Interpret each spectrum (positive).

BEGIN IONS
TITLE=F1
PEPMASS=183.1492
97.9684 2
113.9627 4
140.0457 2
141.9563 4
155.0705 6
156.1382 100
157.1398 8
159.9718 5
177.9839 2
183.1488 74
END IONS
Losses from the precursor: HCN to 156.1382. Likely formula C10H18N2O ([M+H]+, ion C10H19N2O+). This scan alone may not settle the call. Estimated probability 0.91. tR 3.1 min.

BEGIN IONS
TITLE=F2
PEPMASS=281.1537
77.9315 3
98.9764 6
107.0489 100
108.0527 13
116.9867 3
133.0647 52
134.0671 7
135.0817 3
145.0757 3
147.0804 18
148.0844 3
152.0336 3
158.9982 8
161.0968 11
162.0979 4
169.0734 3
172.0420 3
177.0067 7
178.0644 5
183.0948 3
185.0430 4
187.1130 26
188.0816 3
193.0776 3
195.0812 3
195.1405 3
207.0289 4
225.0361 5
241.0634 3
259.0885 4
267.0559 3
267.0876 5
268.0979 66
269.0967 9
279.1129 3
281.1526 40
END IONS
Best ion formula, uncertain: C19H21O2+. Estimated probability 0.70. tR 3.0 min.
Candidates, with the chance of each: 4-[7-(4-hydroxyphenyl)hepta-1,6-dienyl]phenol, Oc1ccc(C=CCCCC=Cc2ccc(O)cc2)cc1 as [M+H]+, p=19%; 1,7-bis(4-hydroxyphenyl)-(6E)-6-hepten-3-ol, Oc1ccc(C=CCCC(O)CCc2ccc(O)cc2)cc1 as [M+H-H2O]+, p=11%; none of these, p=70%

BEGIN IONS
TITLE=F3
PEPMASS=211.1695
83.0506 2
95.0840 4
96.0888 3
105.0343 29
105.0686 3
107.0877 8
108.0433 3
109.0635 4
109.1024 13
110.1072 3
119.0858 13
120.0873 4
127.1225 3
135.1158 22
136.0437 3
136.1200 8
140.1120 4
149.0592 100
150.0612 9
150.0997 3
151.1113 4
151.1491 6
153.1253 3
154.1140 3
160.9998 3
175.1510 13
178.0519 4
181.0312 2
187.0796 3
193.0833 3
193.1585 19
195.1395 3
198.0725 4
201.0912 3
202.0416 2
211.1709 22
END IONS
Losses from the precursor: H2O to 193.1585. The ion is C13H23O2+. Possibly formed in the source. tR 3.0 min.

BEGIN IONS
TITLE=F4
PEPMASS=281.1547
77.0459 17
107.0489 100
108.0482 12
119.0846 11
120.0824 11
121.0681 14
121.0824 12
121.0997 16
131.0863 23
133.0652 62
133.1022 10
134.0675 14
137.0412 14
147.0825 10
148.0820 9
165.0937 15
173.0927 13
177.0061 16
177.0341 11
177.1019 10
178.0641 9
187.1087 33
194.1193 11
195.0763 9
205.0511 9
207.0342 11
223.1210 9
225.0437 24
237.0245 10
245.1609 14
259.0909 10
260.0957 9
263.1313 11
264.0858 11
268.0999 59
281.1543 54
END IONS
Small ions: 107.0489 C7H7O+. tR 3.0 min.

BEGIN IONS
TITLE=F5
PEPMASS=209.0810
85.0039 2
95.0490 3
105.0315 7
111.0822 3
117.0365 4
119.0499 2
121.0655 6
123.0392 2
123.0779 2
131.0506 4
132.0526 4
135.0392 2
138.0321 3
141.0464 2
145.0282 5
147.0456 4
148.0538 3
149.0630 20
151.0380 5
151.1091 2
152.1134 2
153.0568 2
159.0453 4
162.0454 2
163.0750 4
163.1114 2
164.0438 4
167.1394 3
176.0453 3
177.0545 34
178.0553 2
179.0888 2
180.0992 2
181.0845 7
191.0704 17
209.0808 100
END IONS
Losses from the precursor: H2O to 191.0704, CH4O to 177.0545, CH2O2 to 163.0750. Likely formula C11H12O4 ([M+H]+, ion C11H13O4+). This scan alone may not settle the call. Estimated probability 0.91. tR 2.9 min.
Candidates for C11H12O4 [M+H]+, with the chance of each: Sinapaldehyde, COc1cc(C=CC=O)cc(OC)c1O, p=13%; none of these, p=87%

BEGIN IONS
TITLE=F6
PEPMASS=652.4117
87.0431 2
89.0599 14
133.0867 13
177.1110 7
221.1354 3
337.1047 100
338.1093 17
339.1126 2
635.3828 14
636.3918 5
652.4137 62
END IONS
Best ion formula, uncertain: C28H62NO15+. This scan alone may not settle the call. tR 2.9 min.

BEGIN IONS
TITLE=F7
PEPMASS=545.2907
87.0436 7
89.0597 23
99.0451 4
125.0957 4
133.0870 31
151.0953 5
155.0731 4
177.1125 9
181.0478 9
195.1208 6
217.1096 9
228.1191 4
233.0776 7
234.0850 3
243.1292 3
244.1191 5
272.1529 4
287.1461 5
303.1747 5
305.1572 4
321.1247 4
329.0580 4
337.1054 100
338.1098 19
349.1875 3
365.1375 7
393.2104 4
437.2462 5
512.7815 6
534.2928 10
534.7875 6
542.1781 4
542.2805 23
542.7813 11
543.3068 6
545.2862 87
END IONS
Small ions: 89.0597 C4H9O2+, 87.0436 C4H7O2+. Commonly read as 89.0597 (polyethylene glycol unit), though other structures fit. tR 3.1 min.

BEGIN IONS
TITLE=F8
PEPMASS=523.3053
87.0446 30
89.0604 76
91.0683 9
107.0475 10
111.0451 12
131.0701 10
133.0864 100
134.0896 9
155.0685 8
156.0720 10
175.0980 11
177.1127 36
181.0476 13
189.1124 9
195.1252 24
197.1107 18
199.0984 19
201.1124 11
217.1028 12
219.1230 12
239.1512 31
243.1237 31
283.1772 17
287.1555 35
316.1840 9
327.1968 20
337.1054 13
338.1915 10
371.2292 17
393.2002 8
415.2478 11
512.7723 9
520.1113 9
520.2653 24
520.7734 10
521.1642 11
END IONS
Small ions: 133.0864 C6H13O3+, 131.0701 C6H11O3+, 87.0446 C4H7O2+. Commonly read as 133.0864 (polyethylene glycol unit), though other structures fit. tR 3.1 min.

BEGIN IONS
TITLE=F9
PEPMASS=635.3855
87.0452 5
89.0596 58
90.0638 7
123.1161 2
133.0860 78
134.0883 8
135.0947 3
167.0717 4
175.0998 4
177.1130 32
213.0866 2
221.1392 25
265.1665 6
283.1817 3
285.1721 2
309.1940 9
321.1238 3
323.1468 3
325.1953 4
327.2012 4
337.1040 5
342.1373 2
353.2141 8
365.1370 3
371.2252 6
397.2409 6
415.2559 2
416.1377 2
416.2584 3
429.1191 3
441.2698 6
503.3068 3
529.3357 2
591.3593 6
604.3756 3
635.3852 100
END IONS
[M+H]+ of C28H58O15; best candidate, uncertain: HO-PEG14-OH, OCCOCCOCCOCCOCCOCCOCCOCCOCCOCCOCCOCCOCCOCCO. Likely class: Organooxygen compounds. Estimated probability 0.66. tR 2.9 min.
Candidates for C28H58O15 [M+H]+, with the chance of each: HO-PEG14-OH, OCCOCCOCCOCCOCCOCCOCCOCCOCCOCCOCCOCCOCCOCCO, p=66%; none of these, p=34%

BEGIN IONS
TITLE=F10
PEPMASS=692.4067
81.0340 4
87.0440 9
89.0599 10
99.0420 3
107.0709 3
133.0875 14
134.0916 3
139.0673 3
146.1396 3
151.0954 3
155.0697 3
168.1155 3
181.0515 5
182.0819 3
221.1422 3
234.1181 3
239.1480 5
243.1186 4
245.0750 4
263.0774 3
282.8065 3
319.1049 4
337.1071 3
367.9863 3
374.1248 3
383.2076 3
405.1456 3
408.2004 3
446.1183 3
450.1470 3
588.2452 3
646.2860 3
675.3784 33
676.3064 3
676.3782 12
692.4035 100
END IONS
Losses from the precursor: NH3 to 675.3784. Likely formula C30H58O16 ([M+NH4]+, ion C30H62NO16+). This scan alone may not settle the call. Estimated probability 0.83. tR 2.9 min.
Candidates for C30H58O16 [M+NH4]+, with the chance of each: OCCOCCOCCOCCOCCOCCOC1COC2C(OCCOCCOCCOCCOCCOCCO)COC12 (in silico), p=7%; O=C(O)CCCCC(=O)OCCOCCOCCOCCOCCOCCOCCOCCOCCOCCOCCOCCO, p=3%; O=C(CCCCC(=O)OCCOCCOCCOCCOCCOCCO)OCCOCCOCCOCCOCCOCCO (in silico), p=3%; none of these, p=87%

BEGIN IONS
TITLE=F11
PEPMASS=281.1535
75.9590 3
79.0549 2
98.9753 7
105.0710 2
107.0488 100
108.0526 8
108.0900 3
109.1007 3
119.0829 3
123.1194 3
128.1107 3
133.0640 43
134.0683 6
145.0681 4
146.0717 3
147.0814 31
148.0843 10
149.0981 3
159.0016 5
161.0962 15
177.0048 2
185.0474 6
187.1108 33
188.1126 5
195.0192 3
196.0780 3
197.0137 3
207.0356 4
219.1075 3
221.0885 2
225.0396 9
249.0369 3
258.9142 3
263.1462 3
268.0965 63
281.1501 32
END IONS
The ion is C19H21O2+. This scan alone may not settle the call. Estimated probability 0.96. tR 3.0 min.

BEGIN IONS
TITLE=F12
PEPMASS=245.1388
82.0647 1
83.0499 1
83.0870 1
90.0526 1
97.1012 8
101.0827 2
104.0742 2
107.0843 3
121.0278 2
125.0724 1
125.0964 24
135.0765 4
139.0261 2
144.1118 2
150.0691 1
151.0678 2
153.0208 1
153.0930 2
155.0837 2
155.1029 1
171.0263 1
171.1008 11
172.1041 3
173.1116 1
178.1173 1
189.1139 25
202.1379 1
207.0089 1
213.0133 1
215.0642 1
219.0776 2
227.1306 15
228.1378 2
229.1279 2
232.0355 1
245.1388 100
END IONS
The ion is C12H21O5+. This scan alone may not settle the call. tR 2.9 min.

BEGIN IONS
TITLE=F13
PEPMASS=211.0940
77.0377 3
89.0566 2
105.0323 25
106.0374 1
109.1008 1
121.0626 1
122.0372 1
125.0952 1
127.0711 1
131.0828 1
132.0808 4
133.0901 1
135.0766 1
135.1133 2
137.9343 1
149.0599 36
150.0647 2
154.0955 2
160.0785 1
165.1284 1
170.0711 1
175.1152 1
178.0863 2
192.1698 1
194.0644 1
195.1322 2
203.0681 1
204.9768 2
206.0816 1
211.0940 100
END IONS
Best ion formula, uncertain: C9H16NaO4+. This scan alone may not settle the call. tR 3.0 min.

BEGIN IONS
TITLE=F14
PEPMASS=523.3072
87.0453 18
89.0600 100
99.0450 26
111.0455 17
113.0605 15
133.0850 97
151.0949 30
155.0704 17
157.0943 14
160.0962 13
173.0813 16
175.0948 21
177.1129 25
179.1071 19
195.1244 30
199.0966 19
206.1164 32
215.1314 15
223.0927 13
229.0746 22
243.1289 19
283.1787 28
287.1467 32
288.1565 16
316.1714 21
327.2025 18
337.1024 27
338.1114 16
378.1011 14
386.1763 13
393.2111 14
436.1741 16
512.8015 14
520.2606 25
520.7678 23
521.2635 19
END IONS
Small ions: 155.0704 C8H11O3+, 89.0600 C4H9O2+. Commonly read as 89.0600 (polyethylene glycol unit), though other structures fit. tR 3.1 min.

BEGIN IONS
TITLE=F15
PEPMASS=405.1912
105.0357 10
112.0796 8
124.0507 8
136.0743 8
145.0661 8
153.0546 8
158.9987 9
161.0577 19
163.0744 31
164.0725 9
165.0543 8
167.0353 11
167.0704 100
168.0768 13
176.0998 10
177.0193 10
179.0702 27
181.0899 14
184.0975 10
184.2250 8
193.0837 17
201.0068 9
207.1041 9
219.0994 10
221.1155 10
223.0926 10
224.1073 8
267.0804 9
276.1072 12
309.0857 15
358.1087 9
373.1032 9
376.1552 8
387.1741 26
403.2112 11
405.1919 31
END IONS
Likely formula C22H28O7 ([M+H]+, ion C22H29O7+). tR 2.9 min.

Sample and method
Organism or sample type: Homo sapiens
Mass spectrometer: maXis
Preparation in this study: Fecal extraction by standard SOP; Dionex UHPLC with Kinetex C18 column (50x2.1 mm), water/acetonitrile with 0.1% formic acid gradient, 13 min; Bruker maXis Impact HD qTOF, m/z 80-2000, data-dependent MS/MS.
Material: feces
Project: Danone fermentation study
Tags: fecal, fermentation, fermented foods
